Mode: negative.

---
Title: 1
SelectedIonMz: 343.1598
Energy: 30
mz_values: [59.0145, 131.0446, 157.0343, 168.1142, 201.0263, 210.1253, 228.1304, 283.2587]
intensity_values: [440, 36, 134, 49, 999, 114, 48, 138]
label: ["C2H3O2-", null, null, "C8H14N3O- (loss of C6H9NO5)", "C5H5N4O5- (loss of C9H18O)", "C10H16N3O2- (loss of C4H7NO4)", null, null]
-> [M-H]- of C14H24N4O6; probably Rhodotorulic acid, CC(=O)N(O)CCCC1N=C(O)C(CCCN(O)C(C)=O)N=C1O or a near isomer. Confidence 0.76. The spectrum may be mixed. Eluted at 280 s.
Structure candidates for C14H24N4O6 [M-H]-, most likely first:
- Rhodotorulic acid, CC(=O)N(O)CCCC1N=C(O)C(CCCN(O)C(C)=O)N=C1O: 0.21
- none of these: 0.79

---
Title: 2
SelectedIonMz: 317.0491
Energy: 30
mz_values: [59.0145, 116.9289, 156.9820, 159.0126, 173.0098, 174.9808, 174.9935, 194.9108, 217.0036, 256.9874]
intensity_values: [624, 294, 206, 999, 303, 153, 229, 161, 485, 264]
label: ["C2H3O2-", null, null, "C2H7O8- (loss of C10H6O2)", "C6H5O6- (loss of C6H8O4)", null, null, null, null, null]
-> Best ion formula, uncertain: C12H13O10-. This ion alone may not settle the call. Confidence 0.74. The spectrum may be mixed. Eluted at 278 s.

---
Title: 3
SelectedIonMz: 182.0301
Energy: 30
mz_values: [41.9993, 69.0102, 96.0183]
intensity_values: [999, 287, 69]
label: ["CNO- (loss of C4H4N4O2)", "C2HN2O- (loss of C3H3N3O2)", "C3H2N3O- (loss of C2H2N2O2)"]
-> Likely formula C5H5N5O3 ([M-H]-, ion C5H4N5O3-). Confidence 0.99. Eluted at 274 s.
Structure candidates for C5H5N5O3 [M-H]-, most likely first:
- Spiroiminodihydantoin, NC1=NC2(NC(=O)NC2=O)C(=O)N1: 0.23
- 5-amino-3,7-dihydropurine-2,6,8-trione, NC12NC(=O)N=C1NC(=O)NC2=O: 0.12
- 2-amino-4-hydroxy-1,9-dihydropurine-6,8-dione, NC1=NC2(O)NC(=O)N=C2C(=O)N1: 0.05
- none of these: 0.60

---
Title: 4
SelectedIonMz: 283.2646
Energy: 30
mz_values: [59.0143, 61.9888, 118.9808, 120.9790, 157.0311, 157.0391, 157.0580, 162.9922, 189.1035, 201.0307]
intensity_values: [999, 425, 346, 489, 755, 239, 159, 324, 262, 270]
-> Best ion formula, uncertain: C18H35O2-. This scan alone may not settle the call. Some main peaks are unassigned, so the spectrum may be mixed. The spectrum may be mixed. Eluted at 282 s.

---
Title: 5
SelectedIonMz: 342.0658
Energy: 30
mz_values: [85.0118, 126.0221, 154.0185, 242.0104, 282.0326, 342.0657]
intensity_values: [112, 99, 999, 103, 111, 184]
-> Ranked ion formulas (unconfirmed): C14H17ClN3O3S- (100% of fragment height). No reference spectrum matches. Eluted at 281 s.

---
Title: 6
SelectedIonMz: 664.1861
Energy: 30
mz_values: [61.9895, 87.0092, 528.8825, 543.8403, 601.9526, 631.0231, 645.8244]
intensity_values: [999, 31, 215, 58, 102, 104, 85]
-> Ranked ion formulas (unconfirmed): C30H34NO16- (42% of fragment height). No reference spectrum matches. Eluted at 276 s.

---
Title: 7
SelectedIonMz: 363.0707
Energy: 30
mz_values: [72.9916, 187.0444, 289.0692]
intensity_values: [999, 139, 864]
label: ["C2HO3-", null, "C15H13O6- (loss of C2H2O3)"]
-> Best ion formula, uncertain: C17H15O9-. Confidence 0.87. Eluted at 281 s.

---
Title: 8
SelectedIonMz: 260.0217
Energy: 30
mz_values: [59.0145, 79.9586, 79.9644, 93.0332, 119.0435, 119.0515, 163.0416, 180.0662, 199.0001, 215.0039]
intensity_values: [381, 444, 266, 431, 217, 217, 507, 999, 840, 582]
label: ["C2H3O2-", null, null, "C6H5O- (loss of C3H5NO5S)", null, "C8H7O- (loss of CH3NO5S)", "C9H7O3- (loss of H3NO3S)", "C9H10NO3- (loss of SO3)", null, "C8H7O5S- (loss of CH3NO)"]
-> Likely formula C9H11NO6S ([M-H]-, ion C9H10NO6S-). Confidence 0.81. Eluted at 282 s.
Structure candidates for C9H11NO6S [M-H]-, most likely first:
- tyrosine O-sulfate, NC(Cc1ccc(OS(=O)(=O)O)cc1)C(=O)O: 0.32
- 2-amino-3-(2-sulfooxyphenyl)propanoic acid, NC(Cc1ccccc1OS(=O)(=O)O)C(=O)O: 0.03
- none of these: 0.65

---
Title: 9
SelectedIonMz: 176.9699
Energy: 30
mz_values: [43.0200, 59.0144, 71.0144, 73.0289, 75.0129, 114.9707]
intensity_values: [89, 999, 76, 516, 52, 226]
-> No confident formula. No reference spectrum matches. The spectrum may be mixed. Eluted at 274 s.

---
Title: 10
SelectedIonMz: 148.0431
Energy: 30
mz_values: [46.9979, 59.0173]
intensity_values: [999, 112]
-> Ion formula C5H10NO2S-; adduct and structure open. This scan alone may not settle the call. Some main peaks are unassigned, so the spectrum may be mixed. Eluted at 278 s.

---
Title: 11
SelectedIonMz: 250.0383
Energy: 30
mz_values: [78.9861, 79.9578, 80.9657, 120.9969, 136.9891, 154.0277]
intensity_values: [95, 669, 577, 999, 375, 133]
label: ["CH3O2S- (loss of C7H9NO4)", null, "HO3S- (loss of C8H11NO3)", "C3H5O3S- (loss of C5H7NO3)", null, null]
-> Best ion formula, uncertain: C8H12NO6S-. Confidence 0.61. The spectrum may be mixed. Eluted at 281 s.

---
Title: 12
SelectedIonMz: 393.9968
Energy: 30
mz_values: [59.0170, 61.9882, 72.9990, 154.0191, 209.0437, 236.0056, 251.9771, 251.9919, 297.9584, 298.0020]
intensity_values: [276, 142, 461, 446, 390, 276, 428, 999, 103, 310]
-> Ranked ion formulas (unconfirmed): C15H9FN3O5S2- (100% of fragment height). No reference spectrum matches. Eluted at 280 s.

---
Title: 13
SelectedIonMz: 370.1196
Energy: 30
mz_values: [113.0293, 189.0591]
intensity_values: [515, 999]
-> Ion formula C17H21O9-; adduct and structure open. What was isolated is the M+1 isotope of that ion. Eluted at 283 s.

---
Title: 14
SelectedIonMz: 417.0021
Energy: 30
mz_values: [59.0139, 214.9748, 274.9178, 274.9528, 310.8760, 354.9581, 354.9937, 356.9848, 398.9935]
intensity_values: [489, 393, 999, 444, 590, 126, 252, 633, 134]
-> Neutral losses: C2H4O2 to 356.9848. Low-mass fragments fit 59.0139 C2H3O2-. No confident formula. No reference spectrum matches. The spectrum may be mixed. Eluted at 274 s.

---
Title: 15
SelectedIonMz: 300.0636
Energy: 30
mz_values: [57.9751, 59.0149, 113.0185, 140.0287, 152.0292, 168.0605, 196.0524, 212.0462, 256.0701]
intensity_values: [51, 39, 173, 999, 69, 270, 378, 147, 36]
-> Ranked ion formulas (unconfirmed): C11H14N3O5S- (95% of fragment height). Top candidate: [M-H]- of C11H15N3O5S. Assuming C11H14N3O5S-: main product ions: 212.0462 C11H6N3O2-, 140.0287 C5H6N3S-, 113.0185 C4H5N2S-, 57.9751 CNS-. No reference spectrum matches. Eluted at 282 s.

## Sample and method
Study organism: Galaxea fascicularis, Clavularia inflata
Acquired on: ABI Sciex 6600 TripleTOF
Time: 72 h
Method: HILIC, negative mode
Treatment: control (27 °C)
Material: whole coral holobiont
Sample: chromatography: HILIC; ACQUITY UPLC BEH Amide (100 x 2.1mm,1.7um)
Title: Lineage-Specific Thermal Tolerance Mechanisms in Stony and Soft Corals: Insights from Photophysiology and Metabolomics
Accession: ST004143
